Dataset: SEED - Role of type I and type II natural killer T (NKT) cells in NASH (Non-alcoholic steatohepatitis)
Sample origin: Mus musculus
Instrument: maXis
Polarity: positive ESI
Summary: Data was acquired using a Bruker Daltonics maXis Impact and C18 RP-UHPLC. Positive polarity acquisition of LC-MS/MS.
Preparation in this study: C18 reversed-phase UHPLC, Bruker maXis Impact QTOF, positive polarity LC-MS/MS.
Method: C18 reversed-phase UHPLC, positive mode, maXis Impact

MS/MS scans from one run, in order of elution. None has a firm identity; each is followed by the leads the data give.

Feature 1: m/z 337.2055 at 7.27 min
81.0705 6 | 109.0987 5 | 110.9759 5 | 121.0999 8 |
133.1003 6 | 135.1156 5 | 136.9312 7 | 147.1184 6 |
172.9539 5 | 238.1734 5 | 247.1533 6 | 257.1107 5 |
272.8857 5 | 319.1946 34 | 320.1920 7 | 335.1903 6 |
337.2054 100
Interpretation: Neutral losses: H2O to 319.1946. By mass alone: 81.0705 C6H9+. Formula: undetermined. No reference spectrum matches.

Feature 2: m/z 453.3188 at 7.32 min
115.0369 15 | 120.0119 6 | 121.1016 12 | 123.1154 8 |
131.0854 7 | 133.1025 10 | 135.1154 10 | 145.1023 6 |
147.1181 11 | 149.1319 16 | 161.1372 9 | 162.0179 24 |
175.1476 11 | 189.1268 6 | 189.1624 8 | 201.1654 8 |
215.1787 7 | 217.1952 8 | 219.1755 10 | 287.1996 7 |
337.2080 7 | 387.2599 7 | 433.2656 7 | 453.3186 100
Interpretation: Ion C24H46NaO6+, likely [M+Na]+ of C24H46O6; structure open. This scan alone may not settle the call.
Peak assignments: 453.3186 C24H46NaO6+ precursor | 219.1755 C15H23O+ | 217.1952 C16H25+ | 189.1268 C13H17O+ | 175.1476 C13H19+ | 149.1319 C11H17+ | 147.1181 C11H15+ | 145.1023 C11H13+ | 131.0854 C10H11+ | 121.1016 C9H13+ | 115.0369 C3H8NaO3+

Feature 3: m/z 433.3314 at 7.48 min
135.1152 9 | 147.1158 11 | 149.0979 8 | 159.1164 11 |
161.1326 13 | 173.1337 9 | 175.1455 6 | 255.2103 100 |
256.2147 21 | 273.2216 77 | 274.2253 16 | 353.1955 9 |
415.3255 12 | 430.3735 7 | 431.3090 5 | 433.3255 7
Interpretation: Tentative composition C27H45O4+. This spectrum alone may not be enough to confirm it.
Peak assignments: 273.2216 C19H29O+ | 255.2103 C19H27+ | 173.1337 C13H17+ | 161.1326 C12H17+ | 159.1164 C12H15+

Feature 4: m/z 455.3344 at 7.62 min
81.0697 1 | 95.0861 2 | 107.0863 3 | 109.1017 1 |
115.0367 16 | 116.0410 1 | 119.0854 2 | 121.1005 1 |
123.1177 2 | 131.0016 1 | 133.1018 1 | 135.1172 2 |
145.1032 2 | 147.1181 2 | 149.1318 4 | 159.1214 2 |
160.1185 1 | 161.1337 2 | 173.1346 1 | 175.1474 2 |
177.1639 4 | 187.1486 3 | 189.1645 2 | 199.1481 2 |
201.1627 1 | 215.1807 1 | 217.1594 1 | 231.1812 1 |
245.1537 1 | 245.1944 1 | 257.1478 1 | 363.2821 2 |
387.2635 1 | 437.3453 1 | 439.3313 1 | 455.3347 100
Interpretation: Ion C24H48NaO6+, likely [M+Na]+ of C24H48O6; structure open.
Peak assignments: 455.3347 C24H48NaO6+ precursor | 217.1594 C15H21O+ | 215.1807 C16H23+ | 199.1481 C15H19+ | 189.1645 C14H21+ | 187.1486 C14H19+ | 177.1639 C13H21+ | 161.1337 C12H17+ | 149.1318 C11H17+ | 135.1172 C10H15+ | 133.1018 C10H13+ | 123.1177 C9H15+ | 121.1005 C9H13+ | 119.0854 C9H11+ | 115.0367 C3H8NaO3+ | 109.1017 C8H13+ | 107.0863 C8H11+ | 95.0861 C7H11+ | 81.0697 C6H9+

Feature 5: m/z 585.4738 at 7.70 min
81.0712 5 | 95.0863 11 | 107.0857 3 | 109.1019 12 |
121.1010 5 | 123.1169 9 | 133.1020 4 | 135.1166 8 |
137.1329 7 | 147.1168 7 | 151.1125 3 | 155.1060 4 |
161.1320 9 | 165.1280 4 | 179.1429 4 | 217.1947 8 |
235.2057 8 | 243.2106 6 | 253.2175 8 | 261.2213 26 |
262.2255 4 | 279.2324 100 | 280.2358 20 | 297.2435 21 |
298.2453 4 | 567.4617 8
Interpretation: Tentative composition C34H65O7+.
Peak assignments: 567.4617 C34H63O6+ (loss of H2O) | 297.2435 C18H33O3+ | 279.2324 C18H31O2+ | 261.2213 C18H29O+ | 253.2175 C16H29O2+ | 243.2106 C18H27+ | 235.2057 C16H27O+ | 217.1947 C16H25+ | 179.1429 C12H19O+ | 161.1320 C12H17+ | 147.1168 C11H15+ | 137.1329 C10H17+ | 135.1166 C10H15+ | 123.1169 C9H15+ | 121.1010 C9H13+ | 109.1019 C8H13+ | 95.0863 C7H11+

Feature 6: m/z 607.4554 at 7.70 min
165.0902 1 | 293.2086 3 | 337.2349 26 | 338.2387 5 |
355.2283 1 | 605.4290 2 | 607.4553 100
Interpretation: Tentative composition C34H64NaO7+.
Peak assignments: 607.4553 C34H64NaO7+ precursor | 337.2349 C18H34NaO4+ | 293.2086 C16H30NaO3+

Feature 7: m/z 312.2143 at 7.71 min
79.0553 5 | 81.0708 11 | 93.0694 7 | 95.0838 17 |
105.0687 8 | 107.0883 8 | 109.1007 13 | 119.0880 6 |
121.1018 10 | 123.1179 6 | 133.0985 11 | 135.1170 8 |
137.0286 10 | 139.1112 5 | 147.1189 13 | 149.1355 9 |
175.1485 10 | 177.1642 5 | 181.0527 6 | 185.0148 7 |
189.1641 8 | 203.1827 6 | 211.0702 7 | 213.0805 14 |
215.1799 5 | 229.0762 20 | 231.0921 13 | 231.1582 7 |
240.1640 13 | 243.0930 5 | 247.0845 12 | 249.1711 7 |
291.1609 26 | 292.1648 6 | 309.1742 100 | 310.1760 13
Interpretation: By mass alone: 109.1007 C8H13+, 93.0694 C7H9+. Formula: undetermined. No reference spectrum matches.

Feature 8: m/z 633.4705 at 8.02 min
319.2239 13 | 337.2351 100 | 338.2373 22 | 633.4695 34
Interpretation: Ion C36H66NaO7+, likely [M+Na]+ of C36H66O7; structure open.
Peak assignments: 633.4695 C36H66NaO7+ precursor | 337.2351 C18H34NaO4+ | 319.2239 C18H32NaO3+
Chance of each structure for C36H66O7 [M+Na]+: CCCCCC=CCC(O)C(O)CCCCCCCC(=O)OC(CCCCCCCC(=O)O)C(O)CC=CCCCCC (in silico), p=0.06 | CCCCCC=CCC(O)C(O)CCCCCCCC(=O)OC(CC=CCCCCC)C(O)CCCCCCCC(=O)O (in silico), p=0.03 | CCCCCCC(O)CC=CCCCCCCC(O)C(=O)OC(CCCCCCC=CCC(O)CCCCCC)C(=O)O (in silico), p=0.03 | none of these, p=0.88

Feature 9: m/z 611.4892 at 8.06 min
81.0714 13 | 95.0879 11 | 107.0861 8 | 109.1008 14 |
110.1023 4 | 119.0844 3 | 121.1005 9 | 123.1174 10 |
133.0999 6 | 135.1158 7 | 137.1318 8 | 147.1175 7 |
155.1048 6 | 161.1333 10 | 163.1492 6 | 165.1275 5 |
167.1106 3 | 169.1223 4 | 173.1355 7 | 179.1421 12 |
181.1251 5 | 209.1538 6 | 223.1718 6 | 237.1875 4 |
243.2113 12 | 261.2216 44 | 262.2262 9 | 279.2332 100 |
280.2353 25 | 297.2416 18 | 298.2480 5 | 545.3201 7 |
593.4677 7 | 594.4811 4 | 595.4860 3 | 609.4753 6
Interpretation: Tentative composition C36H67O7+. Another ion of the same compound would help confirm this.
Peak assignments: 279.2332 C18H31O2+ | 261.2216 C18H29O+ | 243.2113 C18H27+ | 209.1538 C13H21O2+ | 165.1275 C11H17O+ | 163.1492 C12H19+ | 161.1333 C12H17+ | 147.1175 C11H15+ | 137.1318 C10H17+ | 123.1174 C9H15+ | 121.1005 C9H13+ | 109.1008 C8H13+ | 107.0861 C8H11+

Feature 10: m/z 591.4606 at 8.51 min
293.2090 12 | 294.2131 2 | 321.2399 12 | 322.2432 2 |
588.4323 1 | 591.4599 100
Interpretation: Tentative composition C34H64NaO6+.
Peak assignments: 591.4599 C34H64NaO6+ precursor | 321.2399 C18H34NaO3+ | 293.2090 C16H30NaO3+

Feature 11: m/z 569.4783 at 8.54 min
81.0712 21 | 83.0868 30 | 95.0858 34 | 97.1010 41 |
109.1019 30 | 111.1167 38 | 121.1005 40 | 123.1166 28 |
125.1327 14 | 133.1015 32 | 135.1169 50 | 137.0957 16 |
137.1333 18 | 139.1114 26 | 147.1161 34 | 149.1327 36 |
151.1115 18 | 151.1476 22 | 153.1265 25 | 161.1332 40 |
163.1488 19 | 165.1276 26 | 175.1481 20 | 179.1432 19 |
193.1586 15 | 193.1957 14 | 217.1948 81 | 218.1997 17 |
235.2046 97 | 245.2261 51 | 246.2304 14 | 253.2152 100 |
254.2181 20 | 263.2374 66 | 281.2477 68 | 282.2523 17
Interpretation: By mass alone: 165.1276 C11H17O+, 163.1488 C12H19+, 161.1332 C12H17+, 149.1327 C11H17+, 137.1333 C10H17+, 135.1169 C10H15+, 133.1015 C10H13+, 125.1327 C9H17+, 123.1166 C9H15+, 111.1167 C8H15+, 109.1019 C8H13+, 97.1010 C7H13+, 95.0858 C7H11+. Formula: undetermined. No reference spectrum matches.

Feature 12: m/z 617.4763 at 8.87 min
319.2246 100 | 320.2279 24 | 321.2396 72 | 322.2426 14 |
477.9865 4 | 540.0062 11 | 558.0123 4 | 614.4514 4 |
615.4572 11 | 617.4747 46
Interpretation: Ion C36H66NaO6+, likely [M+Na]+ of C36H66O6; structure open. This scan alone may not settle the call.
Peak assignments: 617.4747 C36H66NaO6+ precursor | 321.2396 C18H34NaO3+ | 319.2246 C18H32NaO3+

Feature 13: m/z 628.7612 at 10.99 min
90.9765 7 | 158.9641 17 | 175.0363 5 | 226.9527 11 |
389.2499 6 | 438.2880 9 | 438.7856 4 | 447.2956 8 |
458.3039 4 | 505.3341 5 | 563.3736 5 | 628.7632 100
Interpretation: Likely inorganic or metal-containing ion.

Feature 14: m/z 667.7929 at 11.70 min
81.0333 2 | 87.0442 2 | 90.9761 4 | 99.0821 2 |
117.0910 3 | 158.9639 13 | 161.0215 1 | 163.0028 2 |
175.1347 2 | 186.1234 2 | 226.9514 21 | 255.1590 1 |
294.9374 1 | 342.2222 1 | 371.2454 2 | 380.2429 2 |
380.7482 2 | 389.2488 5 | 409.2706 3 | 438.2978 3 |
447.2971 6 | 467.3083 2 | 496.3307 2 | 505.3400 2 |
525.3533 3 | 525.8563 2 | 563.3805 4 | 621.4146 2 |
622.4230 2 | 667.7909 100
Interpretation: Likely inorganic or metal-containing ion. This scan alone may not settle the call.

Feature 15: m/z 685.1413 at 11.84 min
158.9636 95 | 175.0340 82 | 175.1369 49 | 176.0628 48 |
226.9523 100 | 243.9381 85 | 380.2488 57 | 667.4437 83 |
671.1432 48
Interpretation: Likely inorganic or metal-containing ion. This scan alone may not settle the call.
